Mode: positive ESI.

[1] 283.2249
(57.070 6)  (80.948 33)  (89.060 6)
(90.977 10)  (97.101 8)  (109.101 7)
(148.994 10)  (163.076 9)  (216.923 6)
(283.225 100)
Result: Best ion formula, uncertain: C15H32NaO3+. Another ion of the same compound would help confirm this. Eluted at 337 s.

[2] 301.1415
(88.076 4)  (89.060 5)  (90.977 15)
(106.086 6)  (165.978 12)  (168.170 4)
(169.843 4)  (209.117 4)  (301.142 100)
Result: Best ion formula, uncertain: C16H22NaO4+. This scan alone may not settle the call. Eluted at 339 s.

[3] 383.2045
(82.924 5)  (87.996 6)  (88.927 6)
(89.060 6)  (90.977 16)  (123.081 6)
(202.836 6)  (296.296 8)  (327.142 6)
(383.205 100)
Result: Best ion formula, uncertain: C18H32NaO7+. Another ion of the same compound would help confirm this. Eluted at 339 s.

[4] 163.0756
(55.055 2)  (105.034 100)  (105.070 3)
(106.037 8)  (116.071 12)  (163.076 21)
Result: C10H11O2+; most likely C10H10O2 as [M+H]+. No structure assigned. Confidence 0.89. Eluted at 340 s.
Chance of each structure for C10H10O2 [M+H]+: Benzoylacetone, CC(=O)CC(=O)c1ccccc1 0.37; 1-(7-methoxycyclohepta-1,3,4,6-tetraen-1-yl)ethanone, COC1=CC=C=CC=C1C(C)=O 0.13; Allyl benzoate, C=CCOC(=O)c1ccccc1 0.11; not listed 0.39
Peak formulas, by exact mass: 105.034 = C7H5O+ (loss of C3H6O); 163.076 = precursor

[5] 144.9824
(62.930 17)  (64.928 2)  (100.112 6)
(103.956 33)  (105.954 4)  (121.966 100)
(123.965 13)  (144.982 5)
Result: Likely inorganic or metal-containing ion. Confidence 0.80. Eluted at 340 s.

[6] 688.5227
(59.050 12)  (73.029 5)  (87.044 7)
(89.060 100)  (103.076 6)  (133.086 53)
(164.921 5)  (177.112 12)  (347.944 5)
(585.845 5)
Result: Tentatively CCCCCCCCCCCCOCCOCCOCCOCCOCCOCCOCCOCCOCCOCCOCCO or a related isomer (C34H70O12, [M+NH4]+). Likely class: Organooxygen compounds. Confidence 0.65. Eluted at 340 s.
Chance of each structure for C34H70O12 [M+NH4]+: CCCCCCCCCCCCOCCOCCOCCOCCOCCOCCOCCOCCOCCOCCOCCO 0.65; not listed 0.35
Peak formulas, by exact mass: 59.050 = C3H7O+; 73.029 = C3H5O2+; 87.044 = C4H7O2+; 89.060 = C4H9O2+; 103.076 = C5H11O2+; 133.086 = C6H13O3+; 177.112 = C8H17O4+

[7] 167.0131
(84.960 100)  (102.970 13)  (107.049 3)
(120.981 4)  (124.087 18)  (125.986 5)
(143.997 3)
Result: Reads as calcium adduct ion (CaC5H7N2O2+). Confidence 0.89. Eluted at 341 s.

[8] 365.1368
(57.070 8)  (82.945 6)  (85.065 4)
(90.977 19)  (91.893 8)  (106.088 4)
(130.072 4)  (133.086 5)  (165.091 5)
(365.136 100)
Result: Best ion formula, uncertain: C20H22NaO5+. This scan alone may not settle the call. Eluted at 342 s.

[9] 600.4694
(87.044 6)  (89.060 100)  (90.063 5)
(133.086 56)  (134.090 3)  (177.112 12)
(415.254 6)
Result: [M+NH4]+ of C30H62O10; probably Polidocanol, CCCCCCCCCCCCOCCOCCOCCOCCOCCOCCOCCOCCOCCO or a near isomer. Likely class: Organooxygen compounds. Confidence 0.86. Eluted at 343 s.
Chance of each structure for C30H62O10 [M+NH4]+: Polidocanol, CCCCCCCCCCCCOCCOCCOCCOCCOCCOCCOCCOCCOCCO 0.86; not listed 0.14
Peak formulas, by exact mass: 87.044 = C4H7O2+; 89.060 = C4H9O2+; 133.086 = C6H13O3+; 177.112 = C8H17O4+; 415.254 = C18H39O10+ (loss of C12H27N)

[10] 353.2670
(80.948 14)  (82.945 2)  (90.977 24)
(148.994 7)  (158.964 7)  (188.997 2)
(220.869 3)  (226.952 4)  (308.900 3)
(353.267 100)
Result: Best ion formula, uncertain: C19H38NaO4+. This scan alone may not settle the call. Eluted at 344 s.

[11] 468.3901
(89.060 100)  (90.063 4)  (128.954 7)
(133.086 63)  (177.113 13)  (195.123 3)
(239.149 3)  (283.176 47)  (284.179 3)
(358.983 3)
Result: C24H54NO7+; most likely C24H50O7 as [M+NH4]+. No structure assigned. Likely class: Organooxygen compounds. Confidence 0.83. Eluted at 345 s.
Chance of each structure for C24H50O7 [M+NH4]+: Hexaethylene glycol monododecyl ether, CCCCCCCCCCCCOCCOCCOCCOCCOCCOCCO 0.38; CCCCCCCCCCC(C)OCCOCCOCCOCCOCCOCCO (in silico) 0.05; not listed 0.57
Peak formulas, by exact mass: 283.176 = C12H27O7+ (loss of C12H27N)

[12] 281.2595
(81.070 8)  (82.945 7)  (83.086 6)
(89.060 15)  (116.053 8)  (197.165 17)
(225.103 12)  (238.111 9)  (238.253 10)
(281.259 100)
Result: Best ion formula, uncertain: C17H33N2O+. This scan alone may not settle the call. Confidence 0.77. Eluted at 347 s.
Peak formulas, by exact mass: 81.070 = C6H9+; 83.086 = C6H11+ (loss of C11H22N2O); 197.165 = C11H21N2O+ (loss of C6H12); 238.253 = C16H32N+ (loss of HNCO); 281.259 = precursor

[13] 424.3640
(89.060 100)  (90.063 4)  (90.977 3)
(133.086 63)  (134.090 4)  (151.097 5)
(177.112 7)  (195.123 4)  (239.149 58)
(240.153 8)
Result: [M+NH4]+ of C22H46O6; probably Laureth-5, CCCCCCCCCCCCOCCOCCOCCOCCOCCO or a near isomer. Likely class: Organooxygen compounds. Confidence 0.78. Eluted at 347 s.
Chance of each structure for C22H46O6 [M+NH4]+: Laureth-5, CCCCCCCCCCCCOCCOCCOCCOCCOCCO 0.49; CCCCCCCCCCC(C)OCCOCCOCCOCCOCCO 0.17; CCCCCCCCCC(CC)OCCOCCOCCOCCOCCO 0.09; CCCCCCCC(CCCC)OCCOCCOCCOCCOCCO 0.04; not listed 0.21
Peak formulas, by exact mass: 151.097 = C6H15O4+; 195.123 = C8H19O5+; 239.149 = C10H23O6+ (loss of C12H27N)

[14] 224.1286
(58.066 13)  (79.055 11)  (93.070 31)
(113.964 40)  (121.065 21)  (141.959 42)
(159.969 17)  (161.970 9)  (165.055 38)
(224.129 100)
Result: Composition C12H18NO3+; not identified further. Eluted at 349 s.

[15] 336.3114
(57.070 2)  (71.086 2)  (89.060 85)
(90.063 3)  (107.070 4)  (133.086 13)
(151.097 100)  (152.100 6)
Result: [M+NH4]+ of C18H38O4; probably Triethylene Glycol Monododecyl Ether, CCCCCCCCCCCCOCCOCCOCCO or a near isomer. Likely class: Organooxygen compounds. Confidence 0.78. Eluted at 350 s.
Chance of each structure for C18H38O4 [M+NH4]+: Triethylene Glycol Monododecyl Ether, CCCCCCCCCCCCOCCOCCOCCO 0.78; 2-[2-(2-dodecan-2-yloxyethoxy)ethoxy]ethanol, CCCCCCCCCCC(C)OCCOCCOCCO 0.05; 2-[2-(2-dodecan-3-yloxyethoxy)ethoxy]ethanol, CCCCCCCCCC(CC)OCCOCCOCCO 0.04; not listed 0.13
Peak formulas, by exact mass: 107.070 = C4H11O3+; 151.097 = C6H15O4+ (loss of C12H27N)

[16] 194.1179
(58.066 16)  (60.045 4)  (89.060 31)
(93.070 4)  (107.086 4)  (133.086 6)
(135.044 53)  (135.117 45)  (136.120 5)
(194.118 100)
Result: Best ion formula, uncertain: C11H16NO2+. Confidence 0.80. Eluted at 351 s.
Chance of each structure: (3-carboxyphenyl)methyl-trimethylazanium, C[N+](C)(C)Cc1cccc(C(=O)O)c1 as [M]+ 0.30; (4-carboxyphenyl)methyl-trimethylazanium, C[N+](C)(C)Cc1ccc(C(=O)O)cc1 as [M]+ 0.17; 1,3-Benzodioxolylbutanamine, CCC(N)Cc1ccc2c(c1)OCO2 as [M+H]+ 0.07; not listed 0.46
Peak formulas, by exact mass: 58.066 = C3H8N+ (loss of C8H8O2); 60.045 = C2H6NO+ (loss of C9H10O); 93.070 = C7H9+ (loss of C4H7NO2); 107.086 = C8H11+ (loss of C3H5NO2); 135.044 = C8H7O2+ (loss of C3H9N); 135.117 = C10H15+ (loss of CHNO2); 194.118 = precursor

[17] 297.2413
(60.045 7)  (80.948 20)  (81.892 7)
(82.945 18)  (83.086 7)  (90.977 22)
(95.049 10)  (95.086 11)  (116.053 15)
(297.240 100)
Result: Best ion formula, uncertain: C16H34NaO3+. Another ion of the same compound would help confirm this. Eluted at 351 s.

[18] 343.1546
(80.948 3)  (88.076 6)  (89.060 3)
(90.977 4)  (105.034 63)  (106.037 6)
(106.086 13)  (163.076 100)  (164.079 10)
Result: Tentatively Di(propylene glycol) dibenzoate, CC(COCC(C)OC(=O)c1ccccc1)OC(=O)c1ccccc1 (C20H22O5, [M+H]+). This scan alone may not settle the call. Confidence 0.52. Eluted at 352 s.
Chance of each structure for C20H22O5 [M+H]+: Di(propylene glycol) dibenzoate, CC(COCC(C)OC(=O)c1ccccc1)OC(=O)c1ccccc1 0.52; 1-(1-benzoyloxypropoxy)propyl benzoate, CCC(OC(=O)c1ccccc1)OC(CC)OC(=O)c1ccccc1 0.14; 2-(2-benzoyloxypropoxy)propyl benzoate, CC(COC(=O)c1ccccc1)OCC(C)OC(=O)c1ccccc1 0.09; 3-(3-benzoyloxypropoxy)propyl benzoate, O=C(OCCCOCCCOC(=O)c1ccccc1)c1ccccc1 0.05; 2-(1-benzoyloxypropan-2-yloxy)propyl benzoate, CC(COC(=O)c1ccccc1)OC(C)COC(=O)c1ccccc1 0.04; not listed 0.16
Peak formulas, by exact mass: 105.034 = C7H5O+; 163.076 = C10H11O2+ (loss of C10H12O3)

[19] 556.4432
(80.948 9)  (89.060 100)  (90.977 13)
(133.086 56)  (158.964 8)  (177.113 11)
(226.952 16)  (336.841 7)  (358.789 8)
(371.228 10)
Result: [M+NH4]+ of C28H58O9; probably Octaethylene glycol monododecyl ether, CCCCCCCCCCCCOCCOCCOCCOCCOCCOCCOCCOCCO or a near isomer. Likely class: Organooxygen compounds. This scan alone may not settle the call. Confidence 0.72. Eluted at 352 s.
Chance of each structure for C28H58O9 [M+NH4]+: Octaethylene glycol monododecyl ether, CCCCCCCCCCCCOCCOCCOCCOCCOCCOCCOCCOCCO 0.72; not listed 0.28
Peak formulas, by exact mass: 89.060 = C4H9O2+; 133.086 = C6H13O3+; 177.113 = C8H17O4+; 371.228 = C16H35O9+ (loss of C12H27N)

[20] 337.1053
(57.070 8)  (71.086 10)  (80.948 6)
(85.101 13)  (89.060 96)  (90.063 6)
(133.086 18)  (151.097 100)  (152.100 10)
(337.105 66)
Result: Best ion formula, uncertain: C18H18NaO5+. Another ion of the same compound would help confirm this. Confidence 0.88. Eluted at 354 s.
Peak formulas, by exact mass: 57.070 = C4H9+; 71.086 = C5H11+; 85.101 = C6H13+; 337.105 = precursor

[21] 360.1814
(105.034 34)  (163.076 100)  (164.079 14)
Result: Tentatively Di(propylene glycol) dibenzoate, CC(COCC(C)OC(=O)c1ccccc1)OC(=O)c1ccccc1 (C20H22O5, [M+NH4]+). Likely class: Benzene and substituted derivatives. Confidence 0.63. Eluted at 354 s.
Chance of each structure for C20H22O5 [M+NH4]+: Di(propylene glycol) dibenzoate, CC(COCC(C)OC(=O)c1ccccc1)OC(=O)c1ccccc1 0.63; 2-(2-benzoyloxypropoxy)propyl benzoate, CC(COC(=O)c1ccccc1)OCC(C)OC(=O)c1ccccc1 0.14; 2-(1-benzoyloxypropan-2-yloxy)propyl benzoate, CC(COC(=O)c1ccccc1)OC(C)COC(=O)c1ccccc1 0.06; 3-(3-benzoyloxypropoxy)propyl benzoate, O=C(OCCCOCCCOC(=O)c1ccccc1)c1ccccc1 0.04; not listed 0.13
Peak formulas, by exact mass: 105.034 = C7H5O+; 163.076 = C10H11O2+ (loss of C10H15NO3)

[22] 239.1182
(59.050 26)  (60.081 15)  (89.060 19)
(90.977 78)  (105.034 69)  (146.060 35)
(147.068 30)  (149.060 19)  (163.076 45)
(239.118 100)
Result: Best ion formula, uncertain: C15H15N2O+. This spectrum alone may not be enough to confirm it. Eluted at 355 s.

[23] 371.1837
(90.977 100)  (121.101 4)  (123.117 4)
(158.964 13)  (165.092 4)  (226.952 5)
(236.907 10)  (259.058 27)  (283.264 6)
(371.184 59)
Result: Composition C20H28NaO5+; not identified further. Another ion of the same compound would help confirm this. Much of the strong signal is not assigned to this ion. Eluted at 356 s.

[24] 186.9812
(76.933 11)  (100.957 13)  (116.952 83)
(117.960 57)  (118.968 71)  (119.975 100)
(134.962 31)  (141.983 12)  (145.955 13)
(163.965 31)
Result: Likely inorganic or metal-containing ion. Confidence 0.80. Eluted at 357 s.

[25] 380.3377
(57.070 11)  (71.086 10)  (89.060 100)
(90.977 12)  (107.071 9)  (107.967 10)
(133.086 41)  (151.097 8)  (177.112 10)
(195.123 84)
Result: Tentatively 3,6,9,12-Tetraoxatetracosan-1-ol, CCCCCCCCCCCCOCCOCCOCCOCCO or a related isomer (C20H42O5, [M+NH4]+). Likely class: Organooxygen compounds. Confidence 0.68. Eluted at 358 s.
Chance of each structure for C20H42O5 [M+NH4]+: 3,6,9,12-Tetraoxatetracosan-1-ol, CCCCCCCCCCCCOCCOCCOCCOCCO 0.68; 2-[2-[2-(2-dodecan-2-yloxyethoxy)ethoxy]ethoxy]ethanol, CCCCCCCCCCC(C)OCCOCCOCCOCCO 0.09; 2-[2-[2-(2-dodecan-3-yloxyethoxy)ethoxy]ethoxy]ethanol, CCCCCCCCCC(CC)OCCOCCOCCOCCO 0.06; not listed 0.17
Peak formulas, by exact mass: 57.070 = C4H9+; 71.086 = C5H11+; 107.071 = C4H11O3+; 151.097 = C6H15O4+; 195.123 = C8H19O5+ (loss of C12H27N)

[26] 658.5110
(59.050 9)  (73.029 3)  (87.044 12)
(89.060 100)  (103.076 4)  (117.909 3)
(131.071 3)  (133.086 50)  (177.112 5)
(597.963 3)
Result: C33H72NO11+; most likely C33H68O11 as [M+NH4]+. No structure assigned. Likely class: Organooxygen compounds. Confidence 0.76. Eluted at 360 s.
Chance of each structure for C33H68O11 [M+NH4]+: C13-Alcohol-10-ethoxylate, CCCCCCCCCCCCCOCCOCCOCCOCCOCCOCCOCCOCCOCCOCCO 0.23; CCCCCCCCCCCC(C)OCCOCCOCCOCCOCCOCCOCCOCCOCCOCCO 0.20; CC(C)CCCCCCCCCCOCCOCCOCCOCCOCCOCCOCCOCCOCCOCCO 0.05; not listed 0.52
Peak formulas, by exact mass: 59.050 = C3H7O+; 87.044 = C4H7O2+; 89.060 = C4H9O2+; 133.086 = C6H13O3+; 177.112 = C8H17O4+

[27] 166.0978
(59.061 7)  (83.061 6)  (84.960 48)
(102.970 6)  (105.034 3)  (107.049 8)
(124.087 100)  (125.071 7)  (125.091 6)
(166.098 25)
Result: C8H12N3O+; most likely C8H11N3O as [M+H]+. No structure assigned. Confidence 0.75. Eluted at 362 s.
Peak formulas, by exact mass: 59.061 = C2H7N2+ (loss of C6H5NO); 83.061 = C4H7N2+ (loss of C4H5NO); 107.049 = C7H7O+ (loss of CH5N3); 124.087 = C6H10N3+ (loss of C2H2O); 125.071 = C6H9N2O+ (loss of C2H3N); 166.098 = precursor

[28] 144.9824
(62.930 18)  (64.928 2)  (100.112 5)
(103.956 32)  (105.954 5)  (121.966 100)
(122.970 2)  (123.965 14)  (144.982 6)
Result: Likely inorganic or metal-containing ion. Confidence 0.80. Eluted at 362 s.

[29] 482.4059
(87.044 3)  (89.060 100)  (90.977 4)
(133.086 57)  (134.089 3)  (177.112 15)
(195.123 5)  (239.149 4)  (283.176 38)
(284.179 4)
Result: C25H56NO7+; most likely C25H52O7 as [M+NH4]+. No structure assigned. Likely class: Organooxygen compounds. Confidence 0.88. Eluted at 363 s.
Chance of each structure for C25H52O7 [M+NH4]+: CCCCCCCCCCCCCOCCOCCOCCOCCOCCOCCO 0.27; CCCCCCCCCCCC(C)OCCOCCOCCOCCOCCOCCO (in silico) 0.08; not listed 0.65
Peak formulas, by exact mass: 195.123 = C8H19O5+; 239.149 = C10H23O6+; 283.176 = C12H27O7+ (loss of C13H29N)

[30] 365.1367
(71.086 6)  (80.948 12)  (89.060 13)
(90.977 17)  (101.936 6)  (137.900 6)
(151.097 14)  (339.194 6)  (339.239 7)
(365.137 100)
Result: Composition C20H22NaO5+; not identified further. Another ion of the same compound would help confirm this. Eluted at 363 s.

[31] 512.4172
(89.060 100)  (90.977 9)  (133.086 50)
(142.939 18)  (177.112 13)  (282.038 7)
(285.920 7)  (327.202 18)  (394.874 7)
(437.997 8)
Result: C26H58NO8+; most likely C26H54O8 as [M+NH4]+. No structure assigned. Likely class: Organooxygen compounds. This scan alone may not settle the call. Confidence 0.75. Eluted at 365 s.
Chance of each structure for C26H54O8 [M+NH4]+: Dodecylheptaglycol, CCCCCCCCCCCCOCCOCCOCCOCCOCCOCCOCCO 0.34; not listed 0.66
Peak formulas, by exact mass: 89.060 = C4H9O2+; 133.086 = C6H13O3+; 177.112 = C8H17O4+; 327.202 = C14H31O8+ (loss of C12H27N)

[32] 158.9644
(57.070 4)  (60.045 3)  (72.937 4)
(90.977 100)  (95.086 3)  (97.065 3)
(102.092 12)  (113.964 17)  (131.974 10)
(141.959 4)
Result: Likely inorganic or metal-containing ion. Confidence 0.80. Eluted at 365 s.

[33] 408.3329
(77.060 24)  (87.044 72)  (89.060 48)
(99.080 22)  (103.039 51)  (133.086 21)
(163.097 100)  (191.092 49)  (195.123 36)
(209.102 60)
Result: C21H46NO6+; most likely C21H42O6 as [M+NH4]+. No structure assigned. Confidence 0.90. Eluted at 366 s.
Chance of each structure for C21H42O6 [M+NH4]+: 2-[2-[2-(2-tridecoxyethoxy)ethoxy]ethoxy]acetic acid, CCCCCCCCCCCCCOCCOCCOCCOCC(=O)O 0.30; not listed 0.70
Peak formulas, by exact mass: 77.060 = C3H9O2+; 87.044 = C4H7O2+; 99.080 = C6H11O+; 103.039 = C4H7O3+; 163.097 = C7H15O4+; 191.092 = C8H15O5+; 195.123 = C8H19O5+; 209.102 = C8H17O6+ (loss of C13H29N)

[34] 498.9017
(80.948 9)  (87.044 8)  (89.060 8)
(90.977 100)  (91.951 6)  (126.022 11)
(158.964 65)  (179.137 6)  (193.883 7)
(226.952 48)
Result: Reads as salt cluster ion (C7H3O10F6Na6+). Confidence 0.96. Eluted at 367 s.

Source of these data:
Acquired on: Q Exactive
Study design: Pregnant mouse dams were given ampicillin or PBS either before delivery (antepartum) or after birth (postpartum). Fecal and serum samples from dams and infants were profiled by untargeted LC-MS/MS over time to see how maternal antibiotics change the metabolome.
Run type: blank
Method: C18 positive mode DDA Q Exactive
Project: Maternal Infant Mouse Antibiotics
